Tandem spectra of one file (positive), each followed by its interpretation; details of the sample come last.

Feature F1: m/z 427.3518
109.1014|136 C8H13+
147.1157|360 C11H15+
149.1320|192
161.1319|193
163.1473|156
165.1280|190 C11H17O+
173.1328|164 C13H17+
175.1470|166
191.1417|191 C13H19O+
191.1784|207
205.1936|126 C15H25+
209.1534|148 C13H21O2+
301.2489|129 C21H33O+
381.3498|139 C28H45+ (CH2O2 lost)
399.3601|304 C28H47O+ (CO lost)
409.3435|495 C29H45O+ (H2O lost)
410.3458|124
427.3570|999 C29H47O2+ precursor
ID: Tentative composition C29H47O2+. This scan alone may not settle the call. Eluted at 10.0 min.

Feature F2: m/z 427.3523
109.1031|204
135.1156|126
147.1157|281 C11H15+
149.1320|166
159.1162|122 C12H15+
161.1321|208
163.1474|141
165.1261|203 C11H17O+
173.1332|172 C13H17+
175.1462|205
191.1422|262 C13H19O+
191.1791|244
205.1944|146 C15H25+
381.3495|151 C28H45+ (CH2O2 lost)
399.3609|288 C28H47O+ (CO lost)
409.3447|555 C29H45O+ (H2O lost)
410.3514|149
427.3557|999 C29H47O2+ precursor
ID: Tentative composition C29H47O2+. This scan alone may not settle the call. Eluted at 10.0 min.

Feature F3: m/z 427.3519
95.0870|107 C7H11+
109.1016|140 C8H13+
147.1163|419 C11H15+
149.1309|130
161.1324|196
165.1262|221 C11H17O+
173.1312|136 C13H17+
175.1467|196
191.1425|237 C13H19O+
191.1785|229
205.1949|132 C15H25+
209.1523|104 C13H21O2+
381.3483|177 C28H45+ (CH2O2 lost)
391.3353|103 C29H43+ (2 H2O lost)
399.3617|390 C28H47O+ (CO lost)
409.3460|533 C29H45O+ (H2O lost)
410.3478|183
427.3575|999 C29H47O2+ precursor
ID: Tentative composition C29H47O2+. This scan alone may not settle the call. Eluted at 10.0 min.

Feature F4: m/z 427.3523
109.1027|161 C8H13+
147.1161|373 C11H15+
149.1317|181
161.1313|182
163.1462|118
165.1272|244 C11H17O+
173.1317|227 C13H17+
175.1465|155
191.1426|283 C13H19O+
191.1781|256
205.1937|151 C15H25+
301.2503|133 C21H33O+
381.3516|218 C28H45+ (CH2O2 lost)
399.3614|357 C28H47O+ (CO lost)
400.3662|122
409.3463|517 C29H45O+ (H2O lost)
410.3502|166
427.3571|999 C29H47O2+ precursor
ID: Tentative composition C29H47O2+. This scan alone may not settle the call. Eluted at 10.0 min.

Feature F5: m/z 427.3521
95.0869|87 C7H11+
109.1019|122 C8H13+
147.1168|296 C11H15+
149.1314|146
161.1311|191
163.1472|115
165.1270|240 C11H17O+
173.1321|134 C13H17+
175.1460|183
191.1428|209 C13H19O+
191.1776|213
205.1947|124 C15H25+
381.3507|193 C28H45+ (CH2O2 lost)
399.3605|314 C28H47O+ (CO lost)
400.3612|100
409.3452|431 C29H45O+ (H2O lost)
410.3457|117
427.3567|999 C29H47O2+ precursor
ID: Tentative composition C29H47O2+. This scan alone may not settle the call. Eluted at 10.0 min.

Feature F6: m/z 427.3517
109.1023|130 C8H13+
147.1164|155 C11H15+
161.1322|112
163.1457|93
165.1261|170 C11H17O+
173.1321|111 C13H17+
191.1427|114 C13H19O+
191.1786|160
205.1942|82 C15H25+
219.2096|85 C16H27+
301.2492|95 C21H33O+
329.2809|95 C23H37O+ (C6H10O lost)
381.3519|123 C28H45+ (CH2O2 lost)
391.3343|86 C29H43+ (2 H2O lost)
399.3601|234 C28H47O+ (CO lost)
409.3447|323 C29H45O+ (H2O lost)
410.3465|95
427.3568|999 C29H47O2+ precursor
ID: Tentative composition C29H47O2+. This scan alone may not settle the call. Eluted at 10.0 min.

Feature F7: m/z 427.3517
109.1015|109 C8H13+
147.1157|161 C11H15+
161.1320|82
163.1470|82
165.1256|120 C11H17O+
175.1488|106
191.1439|123 C13H19O+
191.1786|137
205.1941|105 C15H25+
301.2521|97 C21H33O+
329.2809|97 C23H37O+ (C6H10O lost)
381.3510|89 C28H45+ (CH2O2 lost)
399.3607|201 C28H47O+ (CO lost)
400.3642|86
409.3440|303 C29H45O+ (H2O lost)
410.3515|92
425.3771|82
427.3561|999 C29H47O2+ precursor
ID: Tentative composition C29H47O2+. This scan alone may not settle the call. Eluted at 10.0 min.

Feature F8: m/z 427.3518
109.1021|128 C8H13+
121.1029|77
135.1174|62
147.1163|130 C11H15+
149.1304|64
161.1333|77
165.1238|64
175.1485|86
191.1420|102 C13H19O+
191.1784|117
231.2072|72
301.2478|98
329.2809|97 C23H37O+ (C6H10O lost)
381.3458|63
399.3679|90
409.3439|163 C29H45O+ (H2O lost)
410.3452|66
427.3548|999 C29H47O2+ precursor
ID: Tentative composition C29H47O2+. This scan alone may not settle the call. Eluted at 10.0 min.

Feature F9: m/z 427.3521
109.1031|105
147.1184|75 C11H15+
161.1311|54
163.1466|66
165.1250|55
173.1298|62
191.1428|87 C13H19O+
191.1804|82
201.1653|97 C15H21+
207.1402|51
215.1771|53 C16H23+
231.2077|77 C17H27+
233.1863|82
301.2509|78 C21H33O+
329.2849|132 C23H37O+ (C6H10O lost)
399.3633|49 C28H47O+ (CO lost)
409.3430|144 C29H45O+ (H2O lost)
427.3570|999 C29H47O2+ precursor
ID: The ion is C29H47O2+. This scan alone may not settle the call. Eluted at 10.0 min.

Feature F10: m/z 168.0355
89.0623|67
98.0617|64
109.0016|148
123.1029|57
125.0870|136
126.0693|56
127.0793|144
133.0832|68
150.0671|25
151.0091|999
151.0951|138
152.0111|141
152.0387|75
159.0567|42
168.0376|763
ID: Mass differences fit NH3 to 151.0091. No confident formula. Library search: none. Eluted at 10.1 min.

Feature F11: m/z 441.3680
81.0712|32 C6H9+
93.0754|27
95.0864|65 C7H11+
107.0855|54 C8H11+
109.1013|73 C8H13+
121.1019|40
135.1161|39
137.1297|30
149.1330|49
161.1311|31
177.1621|28 C13H21+
189.1650|48 C14H21+
191.1795|49
203.1807|29 C15H23+
217.1977|29
423.3675|56
425.3737|28
441.3725|999 C30H49O2+ precursor
ID: Tentative composition C30H49O2+. This scan alone may not settle the call. Eluted at 10.1 min.

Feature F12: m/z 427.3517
109.1002|71 C8H13+
133.1021|66 C10H13+
149.1312|67
161.1311|82
175.1486|172
189.1644|53 C14H21+
191.1790|56
201.1641|74 C15H21+
203.1786|65 C15H23+
205.1902|60
217.1930|63 C16H25+
221.1533|623 C14H21O2+
222.1569|101
223.1691|69 C14H23O2+
409.3486|233 C29H45O+ (H2O lost)
410.3471|95
425.3584|147
427.3576|999 C29H47O2+ precursor
ID: Tentative composition C29H47O2+. This scan alone may not settle the call. Eluted at 10.1 min.

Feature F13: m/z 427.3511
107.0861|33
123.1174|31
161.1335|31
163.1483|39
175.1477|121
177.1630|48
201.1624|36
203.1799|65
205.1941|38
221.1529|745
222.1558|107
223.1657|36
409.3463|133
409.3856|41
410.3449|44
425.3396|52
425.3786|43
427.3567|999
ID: Candidate ion formulas, none certain: C24H47N2O4+, score 0.49. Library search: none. Eluted at 10.1 min.

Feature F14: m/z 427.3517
95.0872|30 C7H11+
109.1019|26
133.1009|24
147.1162|21
161.1308|25
175.1484|111
177.1625|22
189.1622|21
191.1797|23
201.1618|22
203.1784|27
221.1530|734 C14H21O2+
222.1557|122
223.1670|23
409.3445|86 C29H45O+ (H2O lost)
410.3479|35
425.3412|39
427.3572|999 C29H47O2+ precursor
ID: Tentative composition C29H47O2+. This scan alone may not settle the call. Eluted at 10.2 min.

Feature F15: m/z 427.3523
119.0833|16
121.1006|15
133.1003|14
135.1178|13
149.1319|13
163.1468|14
175.1474|79
176.1519|14
191.1801|17
203.1783|15
215.1805|13
221.1534|739 C14H21O2+
222.1562|105
223.1641|17
409.3427|50 C29H45O+ (H2O lost)
410.3488|17
425.3471|27
427.3564|999 C29H47O2+ precursor
ID: Tentative composition C29H47O2+. This scan alone may not settle the call. Eluted at 10.2 min.

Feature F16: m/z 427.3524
95.0867|13
109.1026|10
119.0848|11
133.1004|16
147.1177|10
161.1350|8
175.1477|86
176.1515|13
191.1772|18
221.1529|758 C14H21O2+
222.1561|140
223.1613|15
269.2255|8
409.3427|25
410.3485|8
425.3421|23
427.3568|999 C29H47O2+ precursor
ID: Tentative composition C29H47O2+. This scan alone may not settle the call. Eluted at 10.2 min.

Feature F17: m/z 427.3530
119.0850|14
133.1011|12
135.1190|9
175.1478|74
176.1503|12
191.1797|17
203.1773|9
221.1531|780 C14H21O2+
222.1562|114
223.1591|14
409.3465|21
425.3385|10
427.3565|999 C29H47O2+ precursor
ID: Tentative composition C29H47O2+. This scan alone may not settle the call. Eluted at 10.2 min.

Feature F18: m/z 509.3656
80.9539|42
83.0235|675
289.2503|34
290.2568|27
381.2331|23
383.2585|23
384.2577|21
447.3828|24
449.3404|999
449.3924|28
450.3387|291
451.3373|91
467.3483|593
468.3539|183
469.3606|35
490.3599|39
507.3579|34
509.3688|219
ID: Mass differences fit C2H4O2 to 449.3404. Small ions: 83.0235 C3H3N2O+. No confident formula. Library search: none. Eluted at 10.2 min.

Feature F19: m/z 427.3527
119.0858|14
133.1027|10
175.1477|77
176.1520|12
191.1804|12
221.1532|798 C14H21O2+
222.1561|133
223.1611|12
409.3475|9
425.3441|11
427.3575|999 C29H47O2+ precursor
ID: Tentative composition C29H47O2+. This scan alone may not settle the call. Eluted at 10.2 min.

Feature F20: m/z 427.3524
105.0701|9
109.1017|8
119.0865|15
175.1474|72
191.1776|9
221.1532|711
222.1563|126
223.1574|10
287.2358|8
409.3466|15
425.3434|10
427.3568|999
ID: Candidate ion formulas, none certain: C24H47N2O4+, score 0.64. The first would be C24H46N2O4 as [M+H]+. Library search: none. Eluted at 10.2 min.

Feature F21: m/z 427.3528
95.0867|7
107.0855|7
119.0866|12
135.1137|8
147.1157|7
161.1329|9
163.1483|6
175.1470|56
176.1513|10
191.1797|9
221.1528|632 C14H21O2+
222.1583|99
233.1591|7
409.3444|24
410.3529|7
425.3456|13
425.3584|12
427.3568|999 C29H47O2+ precursor
ID: Ion C29H47O2+, likely [M+H]+ of C29H46O2; structure open. This scan alone may not settle the call. Eluted at 10.2 min.

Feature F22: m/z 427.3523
107.0847|13
119.0873|17
133.1012|13
135.1156|25
149.1314|16
161.1327|18
175.1476|60
175.1671|15
191.1796|17
209.1529|23
221.1526|610 C14H21O2+
222.1570|95
223.1576|14
409.3467|39 C29H45O+ (H2O lost)
410.3456|14
425.3348|21
425.3551|15
427.3561|999 C29H47O2+ precursor
ID: Ion C29H47O2+, likely [M+H]+ of C29H46O2; structure open. This scan alone may not settle the call. Eluted at 10.3 min.

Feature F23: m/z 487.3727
123.1182|27
147.1167|184 C11H15+
149.1332|44
159.1145|30
161.1341|45
163.1478|27
173.1327|75 C13H17+
175.1476|44
205.1952|40 C15H25+
381.3498|277 C28H45+
382.3549|75
391.3347|27
409.3457|999 C29H45O+ (C2H6O3 lost)
410.3481|326
411.3532|54
427.3582|75 C29H47O2+ (C2H4O2 lost)
428.3625|27
469.3693|28
ID: Tentative composition C31H51O4+. This scan alone may not settle the call. Eluted at 10.3 min.

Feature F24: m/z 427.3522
95.0873|44
109.1022|29
147.1170|29
161.1267|42
173.1307|27
175.1466|115
191.1794|32
219.2113|32 C16H27+
221.1524|734 C14H21O2+
222.1584|113
324.3241|32
407.3672|37
409.3464|95 C29H45O+ (H2O lost)
410.3322|30
411.3337|32
425.3330|45
425.3763|46
427.3554|999 C29H47O2+ precursor
ID: Ion C29H47O2+, likely [M+H]+ of C29H46O2; structure open. This scan alone may not settle the call. Eluted at 10.3 min.

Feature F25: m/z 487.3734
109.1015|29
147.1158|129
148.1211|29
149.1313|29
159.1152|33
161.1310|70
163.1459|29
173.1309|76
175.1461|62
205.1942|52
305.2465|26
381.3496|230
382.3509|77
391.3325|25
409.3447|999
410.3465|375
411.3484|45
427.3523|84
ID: Candidate ion formulas, none certain: C26H51N2O6+, score 0.40. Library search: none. Eluted at 10.3 min.

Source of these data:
Source given for the study: eudicotyledons
Mass spectrometer: Maxis II q-TOF
Preparation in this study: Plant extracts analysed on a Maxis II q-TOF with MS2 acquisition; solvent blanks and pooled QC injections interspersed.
Study design: Untargeted LC-MS/MS profiling of various Euphorbia species and plant parts (stems, trunks, pools) with QC and solvent blank runs. The design compares species, with no intervention.
Project: Various plant parts
